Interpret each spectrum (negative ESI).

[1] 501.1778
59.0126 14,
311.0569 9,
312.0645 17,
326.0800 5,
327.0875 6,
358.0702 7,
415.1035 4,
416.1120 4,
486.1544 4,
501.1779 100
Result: Tentative formulas, best first: C27H25N4O6- 0.34. Collision energy 27.5.

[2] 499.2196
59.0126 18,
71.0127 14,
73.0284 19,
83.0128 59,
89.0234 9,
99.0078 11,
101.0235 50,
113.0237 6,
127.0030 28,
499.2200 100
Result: Tentative formulas, best first: C25H31N4O7- 0.12. Collision energy 27.5.

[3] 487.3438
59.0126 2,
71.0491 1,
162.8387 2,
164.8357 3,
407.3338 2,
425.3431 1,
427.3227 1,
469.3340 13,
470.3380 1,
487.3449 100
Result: Precursor loses H2O to 469.3340, C2H4O2 to 427.3227. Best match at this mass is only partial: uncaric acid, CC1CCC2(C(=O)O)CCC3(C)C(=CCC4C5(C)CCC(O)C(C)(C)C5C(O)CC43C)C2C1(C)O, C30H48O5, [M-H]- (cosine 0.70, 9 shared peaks). Collision energy 27.5.

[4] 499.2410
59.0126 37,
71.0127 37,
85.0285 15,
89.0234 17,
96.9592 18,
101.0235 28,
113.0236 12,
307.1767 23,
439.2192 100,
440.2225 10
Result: Precursor loses C2H4O2 to 439.2192. Tentative formulas, best first: C22H35N4O9- 0.12. Collision energy 27.5.

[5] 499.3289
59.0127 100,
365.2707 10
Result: Tentative formulas, best first: C28H43N4O4- 0.20. Collision energy 27.5.

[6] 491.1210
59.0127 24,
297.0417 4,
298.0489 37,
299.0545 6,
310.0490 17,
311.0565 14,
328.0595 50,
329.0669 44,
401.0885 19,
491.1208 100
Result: Ion C23H23O12-, likely [M-H]- of C23H24O12; structure open. Collision energy 27.5.
Peak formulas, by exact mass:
  491.1208 precursor
  401.0885 C20H17O9- loss of C3H6O3
  329.0669 C17H13O7-
  328.0595 C17H12O7-•
  311.0565 C17H11O6-
  310.0490 C17H10O6-•
  298.0489 C16H10O6-•
  297.0417 C16H9O6-

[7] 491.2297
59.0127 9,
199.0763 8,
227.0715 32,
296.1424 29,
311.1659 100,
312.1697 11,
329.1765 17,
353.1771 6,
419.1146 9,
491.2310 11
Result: Precursor loses C6H10O5 to 329.1765, C6H12O6 to 311.1659. Tentative formulas, best first: C27H31N4O5- 0.20. Collision energy 27.5.

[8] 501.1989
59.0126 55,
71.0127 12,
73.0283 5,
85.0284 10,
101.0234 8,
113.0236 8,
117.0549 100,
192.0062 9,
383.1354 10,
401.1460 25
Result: Ion formula probably C23H33O12-. Collision energy 27.5.
Peak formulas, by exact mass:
  401.1460 C18H25O10-
  383.1354 C18H23O9-
  117.0549 C5H9O3-
  113.0236 C5H5O3-

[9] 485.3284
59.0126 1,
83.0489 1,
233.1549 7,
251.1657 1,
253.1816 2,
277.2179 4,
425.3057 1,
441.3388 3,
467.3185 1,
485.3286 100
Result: Ion formula probably C30H45O5-. Collision energy 27.5.
Peak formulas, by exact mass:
  485.3286 precursor
  467.3185 C30H43O4- loss of H2O
  441.3388 C29H45O3- loss of CO2
  425.3057 C28H41O3- loss of C2H4O2
  277.2179 C18H29O2-
  253.1816 C15H25O3-
  251.1657 C15H23O3-
  233.1549 C15H21O2-

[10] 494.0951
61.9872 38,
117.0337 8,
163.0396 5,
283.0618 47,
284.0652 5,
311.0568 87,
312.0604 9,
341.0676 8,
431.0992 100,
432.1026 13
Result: Ion formula probably C21H20NO13-. Collision energy 27.5.

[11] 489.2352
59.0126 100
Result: Tentative formulas, best first: C24H33N4O7- 0.13. Collision energy 27.5.

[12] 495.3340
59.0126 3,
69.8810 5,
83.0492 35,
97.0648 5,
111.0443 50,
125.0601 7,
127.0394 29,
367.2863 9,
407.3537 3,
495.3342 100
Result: Tentative formulas, best first: C29H43N4O3- 0.13. Collision energy 27.5.

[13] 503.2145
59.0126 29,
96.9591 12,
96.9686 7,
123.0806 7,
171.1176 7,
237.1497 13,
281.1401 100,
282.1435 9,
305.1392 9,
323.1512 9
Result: Small ions: 171.1176 C13H15-. Tentative formulas, best first: C24H31N4O8- 0.14. Collision energy 27.5.

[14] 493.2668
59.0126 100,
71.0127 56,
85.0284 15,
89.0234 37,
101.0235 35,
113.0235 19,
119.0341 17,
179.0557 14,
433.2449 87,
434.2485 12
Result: Tentative formulas, best first: C24H37N4O7- 0.12. Collision energy 27.5.

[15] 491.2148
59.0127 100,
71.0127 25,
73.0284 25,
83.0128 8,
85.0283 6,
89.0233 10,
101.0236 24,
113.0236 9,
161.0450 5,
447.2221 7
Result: Tentative formulas, best first: C23H31N4O8- 0.14. Collision energy 27.5.

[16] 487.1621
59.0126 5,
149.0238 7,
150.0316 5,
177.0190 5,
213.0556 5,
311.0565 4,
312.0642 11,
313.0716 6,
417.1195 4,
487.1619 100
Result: Tentative formulas, best first: C26H23N4O6- 0.40. Collision energy 27.5.

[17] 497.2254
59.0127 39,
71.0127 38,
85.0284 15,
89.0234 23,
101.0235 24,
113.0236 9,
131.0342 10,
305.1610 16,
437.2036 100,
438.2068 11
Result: Precursor loses C2H4O2 to 437.2036. Tentative formulas, best first: C22H33N4O9- 0.13. Collision energy 27.5.

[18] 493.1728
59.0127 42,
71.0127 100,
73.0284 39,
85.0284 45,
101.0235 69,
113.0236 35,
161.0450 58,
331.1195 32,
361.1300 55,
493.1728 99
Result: Precursor loses C5H8O4 to 361.1300, C6H10O5 to 331.1195. Collision energy 27.5.

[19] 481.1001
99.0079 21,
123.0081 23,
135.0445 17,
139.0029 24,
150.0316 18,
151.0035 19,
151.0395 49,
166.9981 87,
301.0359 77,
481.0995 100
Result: Ion formula probably C21H21O13-. Collision energy 27.5.
Candidates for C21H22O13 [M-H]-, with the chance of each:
  10% O=C1c2c(O)cc(O)c(OC3OC(CO)C(O)C(O)C3O)c2OC(c2ccc(O)c(O)c2)C1O
  9% 3,4,2',3',4',6',alpha-Heptahydroxychalcone 2'-glucoside, O=C(C(O)=Cc1ccc(O)c(O)c1)c1c(O)cc(O)c(O)c1OC1OC(CO)C(O)C(O)C1O
  7% O=C1c2c(O)cc(O)cc2OC(c2ccc(O)c(O)c2)C1(O)OC1OC(CO)C(O)C(O)C1O
  4% O=C1c2c(cc(O)c(O)c2O)OC(c2ccc(O)c(O)c2)C1OC1OC(CO)C(O)C(O)C1O (in silico)
  3% CC1OC(OC2C(=O)c3c(O)cc(OO)cc3OC2c2ccc(O)c(O)c2)C(O)C(OO)C1O
  67% something else
Peak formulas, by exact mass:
  481.0995 precursor
  301.0359 C15H9O7-
  151.0395 C8H7O3-
  150.0316 C8H6O3-•
  135.0445 C8H7O2-
  99.0079 C4H3O3-

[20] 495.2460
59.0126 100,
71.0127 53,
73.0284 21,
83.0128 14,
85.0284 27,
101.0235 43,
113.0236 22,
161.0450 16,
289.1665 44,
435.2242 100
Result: Ion formula probably C22H39O12-. The call may need more than this one scan. Collision energy 27.5.

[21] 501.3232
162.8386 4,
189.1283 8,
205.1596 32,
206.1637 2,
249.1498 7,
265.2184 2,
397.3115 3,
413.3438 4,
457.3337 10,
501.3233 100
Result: Precursor loses CO2 to 457.3337. Tentative formulas, best first: C30H45O6- 0.40. Collision energy 27.5.

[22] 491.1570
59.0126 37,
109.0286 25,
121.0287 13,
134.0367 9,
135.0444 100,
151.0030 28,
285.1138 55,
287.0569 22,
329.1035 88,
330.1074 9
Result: Precursor loses C6H10O5 to 329.1035. Tentative formulas, best first: C25H23N4O7- 0.13. Collision energy 27.5.

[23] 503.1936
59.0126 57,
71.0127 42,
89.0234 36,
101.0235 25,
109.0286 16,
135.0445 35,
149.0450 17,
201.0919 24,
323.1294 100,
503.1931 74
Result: Precursor loses C6H12O6 to 323.1294. Tentative formulas, best first: C27H27N4O6- 0.15. Collision energy 27.5.

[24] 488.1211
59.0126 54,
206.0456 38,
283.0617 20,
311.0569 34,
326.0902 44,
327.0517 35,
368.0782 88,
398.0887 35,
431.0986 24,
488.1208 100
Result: Not annotated. Collision energy 27.5.

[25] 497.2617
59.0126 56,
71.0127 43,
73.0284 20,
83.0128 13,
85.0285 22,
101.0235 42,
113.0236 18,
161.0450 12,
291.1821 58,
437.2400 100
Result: Precursor loses C2H4O2 to 437.2400. Tentative formulas, best first: C23H37N4O8- 0.14. Collision energy 27.5.

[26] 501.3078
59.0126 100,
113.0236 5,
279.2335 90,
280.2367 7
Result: Tentative formulas, best first: C27H41N4O5- 0.18. Collision energy 27.5.

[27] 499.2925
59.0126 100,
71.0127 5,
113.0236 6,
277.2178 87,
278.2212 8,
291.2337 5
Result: Tentative formulas, best first: C27H39N4O5- 0.14. Collision energy 27.5.

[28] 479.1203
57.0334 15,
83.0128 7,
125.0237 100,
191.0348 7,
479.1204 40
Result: Tentative formulas, best first: C23H19N4O8- 0.19. Collision energy 27.5.

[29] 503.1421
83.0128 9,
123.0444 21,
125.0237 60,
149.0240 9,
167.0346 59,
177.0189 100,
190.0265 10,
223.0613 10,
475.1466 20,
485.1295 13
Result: Precursor loses CO to 475.1466. Tentative formulas, best first: C22H23N4O10- 0.28. Collision energy 27.5.

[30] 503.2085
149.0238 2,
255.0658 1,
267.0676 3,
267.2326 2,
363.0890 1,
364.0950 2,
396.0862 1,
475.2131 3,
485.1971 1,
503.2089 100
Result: Precursor loses CO to 475.2131. Collision energy 27.5.

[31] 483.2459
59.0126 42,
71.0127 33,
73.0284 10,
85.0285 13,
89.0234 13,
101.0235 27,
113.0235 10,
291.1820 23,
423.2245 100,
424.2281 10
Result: Precursor loses C2H4O2 to 423.2245. Tentative formulas, best first: C22H35N4O8- 0.13. Collision energy 27.5.

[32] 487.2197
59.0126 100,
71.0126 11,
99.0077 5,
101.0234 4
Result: Tentative formulas, best first: C24H31N4O7- 0.16. Collision energy 27.5.

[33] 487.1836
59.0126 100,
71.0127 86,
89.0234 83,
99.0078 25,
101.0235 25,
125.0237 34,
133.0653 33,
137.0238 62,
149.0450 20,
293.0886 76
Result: Tentative formulas, best first: C23H27N4O8- 0.11. Collision energy 27.5.

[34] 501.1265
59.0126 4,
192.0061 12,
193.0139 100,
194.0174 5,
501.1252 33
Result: Tentative formulas, best first: C22H21N4O10- 0.10. Collision energy 27.5.

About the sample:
Study organism: Ormosia hosiei
MS platform: Q Exactive
Dataset: Reference metabolome of Ormosia hosiei, several tissues, redundant spectra removed
